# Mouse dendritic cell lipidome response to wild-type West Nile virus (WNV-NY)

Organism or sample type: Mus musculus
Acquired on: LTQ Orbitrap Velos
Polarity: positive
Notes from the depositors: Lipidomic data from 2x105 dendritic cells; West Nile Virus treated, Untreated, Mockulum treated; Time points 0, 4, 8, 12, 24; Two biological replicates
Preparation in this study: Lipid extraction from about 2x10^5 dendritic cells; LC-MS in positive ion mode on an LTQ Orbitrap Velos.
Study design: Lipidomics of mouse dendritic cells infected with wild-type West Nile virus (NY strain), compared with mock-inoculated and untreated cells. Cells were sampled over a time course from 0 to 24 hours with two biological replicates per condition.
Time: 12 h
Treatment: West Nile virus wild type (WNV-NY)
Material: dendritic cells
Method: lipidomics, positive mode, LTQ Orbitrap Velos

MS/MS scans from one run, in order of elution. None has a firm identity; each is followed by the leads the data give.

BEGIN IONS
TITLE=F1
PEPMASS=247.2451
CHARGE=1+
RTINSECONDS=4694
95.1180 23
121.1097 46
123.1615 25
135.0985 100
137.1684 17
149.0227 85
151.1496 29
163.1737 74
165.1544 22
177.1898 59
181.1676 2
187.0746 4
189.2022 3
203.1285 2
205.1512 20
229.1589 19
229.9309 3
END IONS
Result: Ion formula C18H31+; adduct and structure open. A better scan would help confirm this. Much of the strong signal is not assigned to this ion.

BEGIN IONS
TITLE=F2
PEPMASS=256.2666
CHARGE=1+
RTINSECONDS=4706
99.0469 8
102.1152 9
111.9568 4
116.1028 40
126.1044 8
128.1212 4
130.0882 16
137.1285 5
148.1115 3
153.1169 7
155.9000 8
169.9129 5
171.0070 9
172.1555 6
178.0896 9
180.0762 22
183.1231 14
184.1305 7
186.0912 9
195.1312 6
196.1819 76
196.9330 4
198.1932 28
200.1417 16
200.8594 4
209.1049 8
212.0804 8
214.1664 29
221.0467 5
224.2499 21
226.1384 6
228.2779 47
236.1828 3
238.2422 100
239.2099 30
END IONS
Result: Ion formula probably C16H34NO+. A better scan would help confirm this. Much of the strong signal is not assigned to this ion.

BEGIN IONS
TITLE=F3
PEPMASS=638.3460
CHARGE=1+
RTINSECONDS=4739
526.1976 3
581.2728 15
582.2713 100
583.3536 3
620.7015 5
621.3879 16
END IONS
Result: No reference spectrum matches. Formula: undetermined.

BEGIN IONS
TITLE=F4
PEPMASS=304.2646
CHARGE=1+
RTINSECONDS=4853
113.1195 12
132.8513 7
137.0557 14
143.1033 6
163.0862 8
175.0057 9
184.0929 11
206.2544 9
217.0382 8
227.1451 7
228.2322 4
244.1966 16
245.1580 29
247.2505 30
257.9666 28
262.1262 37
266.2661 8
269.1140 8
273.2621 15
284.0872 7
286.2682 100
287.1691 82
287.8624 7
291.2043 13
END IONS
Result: Ion formula C18H35NNaO+; adduct and structure open. This ion alone may not settle the call. Much of the strong signal is not assigned to this ion.

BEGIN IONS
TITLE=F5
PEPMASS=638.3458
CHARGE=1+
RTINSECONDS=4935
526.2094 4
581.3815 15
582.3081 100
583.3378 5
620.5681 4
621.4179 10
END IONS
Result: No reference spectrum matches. Ranked ion formulas (unconfirmed): C41H52NOS2+ 0.15.

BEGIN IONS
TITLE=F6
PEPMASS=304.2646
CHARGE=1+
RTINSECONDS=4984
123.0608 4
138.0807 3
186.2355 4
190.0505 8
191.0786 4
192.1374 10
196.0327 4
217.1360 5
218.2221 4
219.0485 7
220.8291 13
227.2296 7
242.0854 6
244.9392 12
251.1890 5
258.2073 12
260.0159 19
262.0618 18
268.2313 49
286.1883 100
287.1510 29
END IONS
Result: Ion formula C20H34NO+; adduct and structure open. This ion alone may not settle the call. Much of the strong signal is not assigned to this ion.

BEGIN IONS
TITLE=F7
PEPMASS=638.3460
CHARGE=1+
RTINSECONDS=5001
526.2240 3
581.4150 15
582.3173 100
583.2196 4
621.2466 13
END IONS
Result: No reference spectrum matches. Ranked ion formulas (unconfirmed): C29H52NO14+ 0.08.

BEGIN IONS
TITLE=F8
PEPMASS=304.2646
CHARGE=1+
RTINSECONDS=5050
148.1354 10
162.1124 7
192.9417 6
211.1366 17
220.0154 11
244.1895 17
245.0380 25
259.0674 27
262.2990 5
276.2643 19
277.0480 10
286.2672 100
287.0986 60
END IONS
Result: Ion formula C18H35NNaO+; adduct and structure open. This ion alone may not settle the call. Much of the strong signal is not assigned to this ion.

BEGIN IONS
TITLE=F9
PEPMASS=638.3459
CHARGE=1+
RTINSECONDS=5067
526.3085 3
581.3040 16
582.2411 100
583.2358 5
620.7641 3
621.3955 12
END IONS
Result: Ion formula probably C33H54NO7P2+. This ion alone may not settle the call. Much of the strong signal is not assigned to this ion.

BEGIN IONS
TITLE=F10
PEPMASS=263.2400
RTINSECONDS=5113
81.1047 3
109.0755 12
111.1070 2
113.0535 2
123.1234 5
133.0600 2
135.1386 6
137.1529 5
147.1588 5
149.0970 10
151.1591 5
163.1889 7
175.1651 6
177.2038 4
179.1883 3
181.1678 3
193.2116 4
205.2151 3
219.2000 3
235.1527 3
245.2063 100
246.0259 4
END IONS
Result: Ion formula C18H31O+; adduct and structure open. A better scan would help confirm this. Much of the strong signal is not assigned to this ion.

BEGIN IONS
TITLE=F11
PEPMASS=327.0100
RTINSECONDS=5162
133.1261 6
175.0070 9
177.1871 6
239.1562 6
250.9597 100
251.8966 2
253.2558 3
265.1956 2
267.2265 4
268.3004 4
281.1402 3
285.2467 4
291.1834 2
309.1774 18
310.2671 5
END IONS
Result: Ion formula probably C9H19Cl3O4P+. A better scan would help confirm this. (p = 0.78).
Ranked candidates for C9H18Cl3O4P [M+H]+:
- Tris(2-chloropropyl) phosphate, CC(Cl)COP(=O)(OCC(C)Cl)OCC(C)Cl 0.28
- Tris(1-chloro-2-propyl)phosphate, CC(CCl)OP(=O)(OC(C)CCl)OC(C)CCl 0.12
- bis(1-chloropropan-2-yl) 2-chloropropyl phosphate, CC(Cl)COP(=O)(OC(C)CCl)OC(C)CCl 0.04
- 1-chloropropan-2-yl bis(2-chloropropyl) phosphate, CC(Cl)COP(=O)(OCC(C)Cl)OC(C)CCl 0.03
- Tris(3-chloropropyl) phosphate, O=P(OCCCCl)(OCCCCl)OCCCCl 0.03
- not listed 0.50

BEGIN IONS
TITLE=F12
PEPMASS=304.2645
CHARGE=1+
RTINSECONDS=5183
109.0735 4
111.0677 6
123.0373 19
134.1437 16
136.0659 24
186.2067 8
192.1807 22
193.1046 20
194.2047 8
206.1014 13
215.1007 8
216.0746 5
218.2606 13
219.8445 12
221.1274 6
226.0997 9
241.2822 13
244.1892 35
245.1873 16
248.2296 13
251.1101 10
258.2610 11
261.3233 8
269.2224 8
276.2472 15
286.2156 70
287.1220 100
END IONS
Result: Ion formula C18H35NNaO+; adduct and structure open. This ion alone may not settle the call. Much of the strong signal is not assigned to this ion.

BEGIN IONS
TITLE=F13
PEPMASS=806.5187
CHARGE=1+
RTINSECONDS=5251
184.1462 4
241.2289 6 C14H29N2O+
370.2165 53
371.2504 12
382.1300 4
475.4482 3
507.5759 2
509.6025 5
521.5472 5
535.5475 19
547.4817 6
549.5173 4
561.5675 8
563.5599 4
588.4535 100
589.4144 27
611.8233 3
747.8809 2
788.6638 3
789.4872 7 C48H66N2NaO6+ (NH3 lost)
790.4410 2
END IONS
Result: C48H69N3NaO6+; most likely C48H69N3O6 as [M+Na]+. No structure assigned. Likely class: Benzene and substituted derivatives. A better scan would help confirm this. (p = 0.75).
Ranked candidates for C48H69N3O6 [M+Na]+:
- Irganox 3114, CC(C)(C)c1cc(Cn2c(=O)n(Cc3cc(C(C)(C)C)c(O)c(C(C)(C)C)c3)c(=O)n(Cc3cc(C(C)(C)C)c(O)c(C(C)(C)C)c3)c2=O)cc(C(C)(C)C)c1O 0.30
- not listed 0.70

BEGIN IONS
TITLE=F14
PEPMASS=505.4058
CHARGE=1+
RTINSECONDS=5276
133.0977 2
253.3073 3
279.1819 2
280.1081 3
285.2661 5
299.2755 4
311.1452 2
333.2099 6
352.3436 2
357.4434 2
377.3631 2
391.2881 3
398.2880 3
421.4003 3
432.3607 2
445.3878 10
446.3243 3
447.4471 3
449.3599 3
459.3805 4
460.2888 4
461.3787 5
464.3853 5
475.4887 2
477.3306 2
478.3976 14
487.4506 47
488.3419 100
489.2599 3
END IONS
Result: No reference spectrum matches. Formula: undetermined. Mass differences fit HCN to 478.3976, C2H4O2 to 445.3878.

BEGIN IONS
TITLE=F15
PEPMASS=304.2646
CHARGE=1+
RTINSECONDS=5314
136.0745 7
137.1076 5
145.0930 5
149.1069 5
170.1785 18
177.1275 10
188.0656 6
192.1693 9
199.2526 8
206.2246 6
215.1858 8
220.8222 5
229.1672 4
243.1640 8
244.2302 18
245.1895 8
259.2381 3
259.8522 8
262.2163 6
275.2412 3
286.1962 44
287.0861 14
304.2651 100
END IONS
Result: Ion formula C18H35NNaO+; adduct and structure open. This ion alone may not settle the call.
